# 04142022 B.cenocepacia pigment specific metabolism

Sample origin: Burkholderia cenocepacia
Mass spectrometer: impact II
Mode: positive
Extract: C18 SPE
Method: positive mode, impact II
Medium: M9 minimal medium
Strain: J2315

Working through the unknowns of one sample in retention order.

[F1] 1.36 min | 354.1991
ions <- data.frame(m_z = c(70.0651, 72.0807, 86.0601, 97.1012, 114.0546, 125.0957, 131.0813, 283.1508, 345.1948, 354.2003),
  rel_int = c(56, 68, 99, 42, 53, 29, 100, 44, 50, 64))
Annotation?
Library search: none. Formula: undetermined. Fragments with one fitting formula: 131.0813 C5H11N2O2+, 114.0546 C5H8NO2+, 97.1012 C7H13+, 86.0601 C4H8NO+, 72.0807 C4H10N+, 70.0651 C4H8N+. Possible markers: 70.0651 (proline immonium).

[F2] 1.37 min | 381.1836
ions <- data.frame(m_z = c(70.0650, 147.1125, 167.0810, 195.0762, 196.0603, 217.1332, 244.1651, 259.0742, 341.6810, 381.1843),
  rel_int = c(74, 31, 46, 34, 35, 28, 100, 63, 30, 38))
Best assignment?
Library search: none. Formula: undetermined. Fragments with one fitting formula: 147.1125 C6H15N2O2+, 70.0650 C4H8N+. Possible markers: 70.0650 (proline immonium).

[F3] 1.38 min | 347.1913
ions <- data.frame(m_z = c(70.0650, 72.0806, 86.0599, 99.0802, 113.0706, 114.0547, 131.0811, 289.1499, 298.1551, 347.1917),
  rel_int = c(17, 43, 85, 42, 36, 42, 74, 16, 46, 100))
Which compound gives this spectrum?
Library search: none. Formula: undetermined. Fragments with one fitting formula: 131.0811 C5H11N2O2+, 114.0547 C5H8NO2+, 113.0706 C5H9N2O+, 86.0599 C4H8NO+, 72.0806 C4H10N+, 70.0650 C4H8N+. Possible markers: 70.0650 (proline immonium).

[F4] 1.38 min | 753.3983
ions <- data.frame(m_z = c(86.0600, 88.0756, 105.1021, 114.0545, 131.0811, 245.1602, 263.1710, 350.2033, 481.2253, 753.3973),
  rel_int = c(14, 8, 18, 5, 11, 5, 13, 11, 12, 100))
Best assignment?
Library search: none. Formula: undetermined. Fragments with one fitting formula: 131.0811 C5H11N2O2+, 114.0545 C5H8NO2+, 105.1021 C4H13N2O+, 88.0756 C4H10NO+, 86.0600 C4H8NO+.

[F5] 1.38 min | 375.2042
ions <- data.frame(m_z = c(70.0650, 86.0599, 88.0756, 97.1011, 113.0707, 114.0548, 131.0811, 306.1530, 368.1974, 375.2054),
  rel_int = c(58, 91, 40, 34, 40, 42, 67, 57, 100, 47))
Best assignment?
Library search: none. Formula: undetermined. Fragments with one fitting formula: 131.0811 C5H11N2O2+, 114.0548 C5H8NO2+, 113.0707 C5H9N2O+, 97.1011 C7H13+, 88.0756 C4H10NO+, 86.0599 C4H8NO+, 70.0650 C4H8N+. Possible markers: 70.0650 (proline immonium).

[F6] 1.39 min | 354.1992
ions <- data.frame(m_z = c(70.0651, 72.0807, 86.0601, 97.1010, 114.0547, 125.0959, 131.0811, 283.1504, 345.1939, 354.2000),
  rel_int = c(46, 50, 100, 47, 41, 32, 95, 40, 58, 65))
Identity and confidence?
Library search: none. Formula: undetermined. Fragments with one fitting formula: 131.0811 C5H11N2O2+, 114.0547 C5H8NO2+, 97.1010 C7H13+, 86.0601 C4H8NO+, 72.0807 C4H10N+, 70.0651 C4H8N+. Possible markers: 70.0651 (proline immonium).

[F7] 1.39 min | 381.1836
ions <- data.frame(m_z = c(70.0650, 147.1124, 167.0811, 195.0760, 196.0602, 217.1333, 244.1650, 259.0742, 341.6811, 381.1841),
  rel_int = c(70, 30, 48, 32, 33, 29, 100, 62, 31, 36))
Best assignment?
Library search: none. Formula: undetermined. Fragments with one fitting formula: 147.1124 C6H15N2O2+, 70.0650 C4H8N+. Possible markers: 70.0650 (proline immonium).

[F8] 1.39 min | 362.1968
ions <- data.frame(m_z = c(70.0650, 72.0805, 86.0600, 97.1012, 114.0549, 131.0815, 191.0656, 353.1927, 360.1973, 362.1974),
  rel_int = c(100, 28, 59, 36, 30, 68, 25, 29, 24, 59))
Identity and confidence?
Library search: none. Formula: undetermined. Fragments with one fitting formula: 131.0815 C5H11N2O2+, 114.0549 C5H8NO2+, 97.1012 C7H13+, 86.0600 C4H8NO+, 72.0805 C4H10N+, 70.0650 C4H8N+. Possible markers: 70.0650 (proline immonium).

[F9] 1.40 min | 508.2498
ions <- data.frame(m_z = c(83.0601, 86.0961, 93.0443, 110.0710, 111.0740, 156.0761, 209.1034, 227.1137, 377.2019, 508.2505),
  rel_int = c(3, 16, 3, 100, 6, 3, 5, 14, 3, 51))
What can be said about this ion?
Ion C22H34N7O7+, likely [M+H]+ of C22H33N7O7; structure open. This scan alone may not settle the call. Estimated probability 0.87.
Candidates for C22H33N7O7 [M+H]+, with the chance of each: CCC(C)C(NC(=O)CNC(=O)C1CCC(=O)N1)C(=O)NC(Cc1cnc[nH]1)C(=O)NC(C)C(=O)O (in silico) (0.17) | something else (0.83)
Peak formulas, by exact mass: m/z 508.2505 C22H34N7O7+ precursor | m/z 227.1137 C9H15N4O3+ | m/z 209.1034 C9H13N4O2+ | m/z 110.0710 C5H8N3+ | m/z 86.0961 C5H12N+

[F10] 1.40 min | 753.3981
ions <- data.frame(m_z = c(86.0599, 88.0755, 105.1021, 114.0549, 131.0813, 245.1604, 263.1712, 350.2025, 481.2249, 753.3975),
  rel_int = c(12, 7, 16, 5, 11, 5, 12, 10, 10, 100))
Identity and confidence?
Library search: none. Formula: undetermined. Fragments with one fitting formula: 131.0813 C5H11N2O2+, 114.0549 C5H8NO2+, 105.1021 C4H13N2O+, 88.0755 C4H10NO+, 86.0599 C4H8NO+.

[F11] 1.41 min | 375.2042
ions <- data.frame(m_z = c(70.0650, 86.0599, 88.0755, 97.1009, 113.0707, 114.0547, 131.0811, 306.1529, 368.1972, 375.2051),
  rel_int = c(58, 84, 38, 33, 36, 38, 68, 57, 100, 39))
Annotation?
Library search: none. Formula: undetermined. Fragments with one fitting formula: 131.0811 C5H11N2O2+, 114.0547 C5H8NO2+, 113.0707 C5H9N2O+, 97.1009 C7H13+, 88.0755 C4H10NO+, 86.0599 C4H8NO+, 70.0650 C4H8N+. Possible markers: 70.0650 (proline immonium).

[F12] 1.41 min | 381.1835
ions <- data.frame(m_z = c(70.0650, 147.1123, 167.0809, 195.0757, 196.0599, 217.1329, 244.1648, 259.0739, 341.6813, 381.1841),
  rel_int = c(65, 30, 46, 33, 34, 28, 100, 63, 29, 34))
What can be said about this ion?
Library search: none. Formula: undetermined. Fragments with one fitting formula: 147.1123 C6H15N2O2+, 70.0650 C4H8N+. Possible markers: 70.0650 (proline immonium).

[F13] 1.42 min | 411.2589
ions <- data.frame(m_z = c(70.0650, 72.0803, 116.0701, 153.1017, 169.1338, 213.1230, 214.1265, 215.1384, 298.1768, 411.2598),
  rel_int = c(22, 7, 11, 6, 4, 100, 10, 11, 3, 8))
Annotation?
[M+H]+ of C20H34N4O5; probably CC(C)C(N)C(=O)NC(C(=O)N1CCCC1C(=O)N1CCCC1C(=O)O)C(C)C or a near isomer. Estimated probability 0.75.
Candidates for C20H34N4O5 [M+H]+, with the chance of each: CC(C)C(N)C(=O)NC(C(=O)N1CCCC1C(=O)N1CCCC1C(=O)O)C(C)C (0.75) | something else (0.25)
Peak formulas, by exact mass: m/z 411.2598 C20H35N4O5+ precursor | m/z 215.1384 C10H19N2O3+ | m/z 213.1230 C10H17N2O3+ | m/z 153.1017 C8H13N2O+ | m/z 116.0701 C5H10NO2+ | m/z 72.0803 C4H10N+ | m/z 70.0650 C4H8N+

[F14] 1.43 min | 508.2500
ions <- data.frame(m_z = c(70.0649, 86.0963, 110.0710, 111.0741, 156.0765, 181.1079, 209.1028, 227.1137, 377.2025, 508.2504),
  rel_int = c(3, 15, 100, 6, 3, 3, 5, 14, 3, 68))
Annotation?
Ion C22H34N7O7+, likely [M+H]+ of C22H33N7O7; structure open. This scan alone may not settle the call. Estimated probability 0.89.
Candidates for C22H33N7O7 [M+H]+, with the chance of each: CCC(C)C(NC(=O)CNC(=O)C1CCC(=O)N1)C(=O)NC(Cc1cnc[nH]1)C(=O)NC(C)C(=O)O (in silico) (0.17) | something else (0.83)
Peak formulas, by exact mass: m/z 508.2504 C22H34N7O7+ precursor | m/z 110.0710 C5H8N3+ | m/z 86.0963 C5H12N+

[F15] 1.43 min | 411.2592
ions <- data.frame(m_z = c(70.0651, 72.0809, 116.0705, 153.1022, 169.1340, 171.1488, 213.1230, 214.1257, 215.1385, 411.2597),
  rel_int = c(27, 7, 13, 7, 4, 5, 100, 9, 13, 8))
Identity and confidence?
[M+H]+ of C20H34N4O5; probably CC(C)C(N)C(=O)NC(C(=O)N1CCCC1C(=O)N1CCCC1C(=O)O)C(C)C or a near isomer. Estimated probability 0.75.
Candidates for C20H34N4O5 [M+H]+, with the chance of each: CC(C)C(N)C(=O)NC(C(=O)N1CCCC1C(=O)N1CCCC1C(=O)O)C(C)C (0.75) | something else (0.25)
Peak formulas, by exact mass: m/z 411.2597 C20H35N4O5+ precursor | m/z 215.1385 C10H19N2O3+ | m/z 213.1230 C10H17N2O3+ | m/z 171.1488 C9H19N2O+ | m/z 153.1022 C8H13N2O+ | m/z 116.0705 C5H10NO2+ | m/z 72.0809 C4H10N+ | m/z 70.0651 C4H8N+

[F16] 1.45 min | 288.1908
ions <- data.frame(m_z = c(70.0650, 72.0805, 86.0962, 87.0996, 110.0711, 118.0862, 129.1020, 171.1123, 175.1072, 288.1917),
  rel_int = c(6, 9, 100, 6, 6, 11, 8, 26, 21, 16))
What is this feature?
Tentatively Ile-Gly-Val, CCC(C)C(N)C(=O)NCC(=O)NC(C(=O)O)C(C)C or a related isomer (C13H25N3O4, [M+H]+). Estimated probability 0.56.
Candidates for C13H25N3O4 [M+H]+, with the chance of each: Ile-Gly-Val, CCC(C)C(N)C(=O)NCC(=O)NC(C(=O)O)C(C)C (0.56) | Leu-Gly-Val, CC(C)CC(N)C(=O)NCC(=O)NC(C(=O)O)C(C)C (0.06) | something else (0.38)
Peak formulas, by exact mass: m/z 288.1917 C13H26N3O4+ precursor | m/z 175.1072 C7H15N2O3+ | m/z 171.1123 C8H15N2O2+ | m/z 129.1020 C6H13N2O+ | m/z 118.0862 C5H12NO2+ | m/z 110.0711 C5H8N3+ | m/z 86.0962 C5H12N+ | m/z 72.0805 C4H10N+ | m/z 70.0650 C4H8N+

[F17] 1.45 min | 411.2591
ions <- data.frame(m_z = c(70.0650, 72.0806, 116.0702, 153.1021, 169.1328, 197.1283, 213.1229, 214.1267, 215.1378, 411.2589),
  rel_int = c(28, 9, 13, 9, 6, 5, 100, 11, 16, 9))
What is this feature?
[M+H]+ of C20H34N4O5; probably CC(C)C(N)C(=O)NC(C(=O)N1CCCC1C(=O)N1CCCC1C(=O)O)C(C)C or a near isomer. Class: Polypeptides. Estimated probability 0.74.
Candidates for C20H34N4O5 [M+H]+, with the chance of each: CC(C)C(N)C(=O)NC(C(=O)N1CCCC1C(=O)N1CCCC1C(=O)O)C(C)C (0.74) | something else (0.26)
Peak formulas, by exact mass: m/z 411.2589 C20H35N4O5+ precursor | m/z 213.1229 C10H17N2O3+ | m/z 197.1283 C10H17N2O2+ | m/z 169.1328 C9H17N2O+ | m/z 153.1021 C8H13N2O+ | m/z 116.0702 C5H10NO2+ | m/z 72.0806 C4H10N+ | m/z 70.0650 C4H8N+

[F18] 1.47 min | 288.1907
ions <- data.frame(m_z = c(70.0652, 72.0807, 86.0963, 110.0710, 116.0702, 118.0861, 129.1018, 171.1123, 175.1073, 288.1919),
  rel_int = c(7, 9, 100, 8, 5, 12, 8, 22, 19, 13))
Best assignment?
Tentatively Ile-Gly-Val, CCC(C)C(N)C(=O)NCC(=O)NC(C(=O)O)C(C)C or a related isomer (C13H25N3O4, [M+H]+). Estimated probability 0.56.
Candidates for C13H25N3O4 [M+H]+, with the chance of each: Ile-Gly-Val, CCC(C)C(N)C(=O)NCC(=O)NC(C(=O)O)C(C)C (0.56) | Leu-Gly-Val, CC(C)CC(N)C(=O)NCC(=O)NC(C(=O)O)C(C)C (0.06) | something else (0.38)
Peak formulas, by exact mass: m/z 288.1919 C13H26N3O4+ precursor | m/z 175.1073 C7H15N2O3+ | m/z 171.1123 C8H15N2O2+ | m/z 129.1018 C6H13N2O+ | m/z 118.0861 C5H12NO2+ | m/z 116.0702 C5H10NO2+ | m/z 110.0710 C5H8N3+ | m/z 86.0963 C5H12N+ | m/z 72.0807 C4H10N+ | m/z 70.0652 C4H8N+

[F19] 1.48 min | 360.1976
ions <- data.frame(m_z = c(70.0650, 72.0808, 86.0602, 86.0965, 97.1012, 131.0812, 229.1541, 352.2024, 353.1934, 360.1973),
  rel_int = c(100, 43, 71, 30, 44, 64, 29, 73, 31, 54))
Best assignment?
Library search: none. Formula: undetermined. Fragments with one fitting formula: 131.0812 C5H11N2O2+, 97.1012 C7H13+, 86.0965 C5H12N+, 86.0602 C4H8NO+, 72.0808 C4H10N+, 70.0650 C4H8N+. Possible markers: 86.0965 (leucine or isoleucine immonium), 70.0650 (proline immonium).

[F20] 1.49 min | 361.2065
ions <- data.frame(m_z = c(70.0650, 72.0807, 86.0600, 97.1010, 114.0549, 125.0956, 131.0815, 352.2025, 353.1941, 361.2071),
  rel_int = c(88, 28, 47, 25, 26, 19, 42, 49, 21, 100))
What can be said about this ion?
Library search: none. Formula: undetermined. Fragments with one fitting formula: 131.0815 C5H11N2O2+, 114.0549 C5H8NO2+, 97.1010 C7H13+, 86.0600 C4H8NO+, 72.0807 C4H10N+, 70.0650 C4H8N+. Possible markers: 70.0650 (proline immonium).

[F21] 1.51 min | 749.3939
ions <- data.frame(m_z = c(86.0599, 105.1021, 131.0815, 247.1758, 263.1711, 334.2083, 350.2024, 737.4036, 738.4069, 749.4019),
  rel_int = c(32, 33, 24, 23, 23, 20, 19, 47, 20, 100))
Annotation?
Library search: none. Formula: undetermined. Fragments with one fitting formula: 131.0815 C5H11N2O2+, 105.1021 C4H13N2O+, 86.0599 C4H8NO+.

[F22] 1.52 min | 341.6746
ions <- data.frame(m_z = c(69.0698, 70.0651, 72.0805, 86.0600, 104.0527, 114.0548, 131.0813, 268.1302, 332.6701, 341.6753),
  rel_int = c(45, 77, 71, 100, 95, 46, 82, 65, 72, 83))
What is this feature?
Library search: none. Formula: undetermined. Fragments with one fitting formula: 131.0813 C5H11N2O2+, 114.0548 C5H8NO2+, 86.0600 C4H8NO+, 72.0805 C4H10N+, 70.0651 C4H8N+, 69.0698 C5H9+. Possible markers: 70.0651 (proline immonium).

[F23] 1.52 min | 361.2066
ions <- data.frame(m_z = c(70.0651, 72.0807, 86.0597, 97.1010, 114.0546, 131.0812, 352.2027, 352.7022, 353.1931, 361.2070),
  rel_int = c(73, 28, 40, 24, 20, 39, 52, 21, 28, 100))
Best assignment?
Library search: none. Formula: undetermined. Fragments with one fitting formula: 131.0812 C5H11N2O2+, 114.0546 C5H8NO2+, 97.1010 C7H13+, 86.0597 C4H8NO+, 72.0807 C4H10N+, 70.0651 C4H8N+. Possible markers: 70.0651 (proline immonium).

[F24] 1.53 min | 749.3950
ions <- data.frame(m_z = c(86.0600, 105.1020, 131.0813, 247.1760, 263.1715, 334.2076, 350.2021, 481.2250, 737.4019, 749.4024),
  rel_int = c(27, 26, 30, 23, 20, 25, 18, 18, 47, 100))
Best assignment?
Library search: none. Formula: undetermined. Fragments with one fitting formula: 131.0813 C5H11N2O2+, 105.1020 C4H13N2O+, 86.0600 C4H8NO+.

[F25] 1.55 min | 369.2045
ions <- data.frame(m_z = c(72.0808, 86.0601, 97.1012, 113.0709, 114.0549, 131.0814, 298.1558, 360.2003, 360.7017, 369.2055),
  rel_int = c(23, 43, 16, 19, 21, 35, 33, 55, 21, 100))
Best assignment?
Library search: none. Formula: undetermined. Fragments with one fitting formula: 131.0814 C5H11N2O2+, 114.0549 C5H8NO2+, 113.0709 C5H9N2O+, 97.1012 C7H13+, 86.0601 C4H8NO+, 72.0808 C4H10N+.

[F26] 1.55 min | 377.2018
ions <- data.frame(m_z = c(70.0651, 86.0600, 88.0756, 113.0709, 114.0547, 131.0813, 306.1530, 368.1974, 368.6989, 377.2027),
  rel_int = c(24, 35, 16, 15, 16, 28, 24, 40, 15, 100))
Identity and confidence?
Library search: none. Formula: undetermined. Fragments with one fitting formula: 131.0813 C5H11N2O2+, 114.0547 C5H8NO2+, 113.0709 C5H9N2O+, 88.0756 C4H10NO+, 86.0600 C4H8NO+, 70.0651 C4H8N+. Possible markers: 70.0651 (proline immonium).

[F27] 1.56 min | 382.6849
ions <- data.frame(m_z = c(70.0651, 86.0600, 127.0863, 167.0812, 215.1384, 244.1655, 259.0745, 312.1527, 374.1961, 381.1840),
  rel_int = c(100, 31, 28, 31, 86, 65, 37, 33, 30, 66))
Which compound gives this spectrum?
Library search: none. Formula: undetermined. Fragments with one fitting formula: 86.0600 C4H8NO+, 70.0651 C4H8N+. Possible markers: 70.0651 (proline immonium).

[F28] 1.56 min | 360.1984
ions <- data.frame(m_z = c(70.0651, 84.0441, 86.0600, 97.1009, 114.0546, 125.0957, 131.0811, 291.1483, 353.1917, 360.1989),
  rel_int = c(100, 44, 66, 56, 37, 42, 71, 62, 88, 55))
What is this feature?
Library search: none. Formula: undetermined. Fragments with one fitting formula: 131.0811 C5H11N2O2+, 114.0546 C5H8NO2+, 97.1009 C7H13+, 86.0600 C4H8NO+, 84.0441 C4H6NO+, 70.0651 C4H8N+. Possible markers: 84.0441 (glutamate or glutamine fragment), 70.0651 (proline immonium).

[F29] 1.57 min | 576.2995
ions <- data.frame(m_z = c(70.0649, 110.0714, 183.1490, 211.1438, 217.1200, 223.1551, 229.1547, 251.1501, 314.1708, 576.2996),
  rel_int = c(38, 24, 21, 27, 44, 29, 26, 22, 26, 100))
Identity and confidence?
Ion formula probably C23H42N7O10+. This spectrum alone may not be enough to confirm it. Estimated probability 0.67.
Peak formulas, by exact mass: m/z 576.2996 C23H42N7O10+ precursor | m/z 314.1708 C14H24N3O5+ | m/z 229.1547 C11H21N2O3+ | m/z 217.1200 C10H13N6+ | m/z 211.1438 C11H19N2O2+ | m/z 183.1490 C10H19N2O+ | m/z 110.0714 C5H8N3+ | m/z 70.0649 C4H8N+

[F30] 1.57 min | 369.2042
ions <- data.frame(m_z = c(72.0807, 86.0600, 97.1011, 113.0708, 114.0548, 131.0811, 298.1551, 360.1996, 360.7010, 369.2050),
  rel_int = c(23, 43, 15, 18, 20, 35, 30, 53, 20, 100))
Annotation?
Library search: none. Formula: undetermined. Fragments with one fitting formula: 131.0811 C5H11N2O2+, 114.0548 C5H8NO2+, 113.0708 C5H9N2O+, 97.1011 C7H13+, 86.0600 C4H8NO+, 72.0807 C4H10N+.

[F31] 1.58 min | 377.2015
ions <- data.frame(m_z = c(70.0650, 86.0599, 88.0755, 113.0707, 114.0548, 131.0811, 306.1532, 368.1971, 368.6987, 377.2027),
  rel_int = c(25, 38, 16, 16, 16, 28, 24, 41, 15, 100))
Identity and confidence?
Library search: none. Formula: undetermined. Fragments with one fitting formula: 131.0811 C5H11N2O2+, 114.0548 C5H8NO2+, 113.0707 C5H9N2O+, 88.0755 C4H10NO+, 86.0599 C4H8NO+, 70.0650 C4H8N+. Possible markers: 70.0650 (proline immonium).

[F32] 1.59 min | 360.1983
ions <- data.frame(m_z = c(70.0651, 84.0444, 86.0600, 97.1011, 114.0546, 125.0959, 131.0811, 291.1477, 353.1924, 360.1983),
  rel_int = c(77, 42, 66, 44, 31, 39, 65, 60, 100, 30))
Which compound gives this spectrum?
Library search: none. Formula: undetermined. Fragments with one fitting formula: 131.0811 C5H11N2O2+, 114.0546 C5H8NO2+, 97.1011 C7H13+, 86.0600 C4H8NO+, 84.0444 C4H6NO+, 70.0651 C4H8N+. Possible markers: 84.0444 (glutamate or glutamine fragment), 70.0651 (proline immonium).

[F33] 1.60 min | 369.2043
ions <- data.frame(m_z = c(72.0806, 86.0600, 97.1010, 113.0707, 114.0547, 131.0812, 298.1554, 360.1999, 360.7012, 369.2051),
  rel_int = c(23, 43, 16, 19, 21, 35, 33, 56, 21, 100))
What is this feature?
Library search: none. Formula: undetermined. Fragments with one fitting formula: 131.0812 C5H11N2O2+, 114.0547 C5H8NO2+, 113.0707 C5H9N2O+, 97.1010 C7H13+, 86.0600 C4H8NO+, 72.0806 C4H10N+.

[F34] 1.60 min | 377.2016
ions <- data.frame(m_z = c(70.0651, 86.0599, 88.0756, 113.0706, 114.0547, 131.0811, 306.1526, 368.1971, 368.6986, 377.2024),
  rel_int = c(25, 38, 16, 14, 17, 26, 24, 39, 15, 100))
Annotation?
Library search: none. Formula: undetermined. Fragments with one fitting formula: 131.0811 C5H11N2O2+, 114.0547 C5H8NO2+, 113.0706 C5H9N2O+, 88.0756 C4H10NO+, 86.0599 C4H8NO+, 70.0651 C4H8N+. Possible markers: 70.0651 (proline immonium).
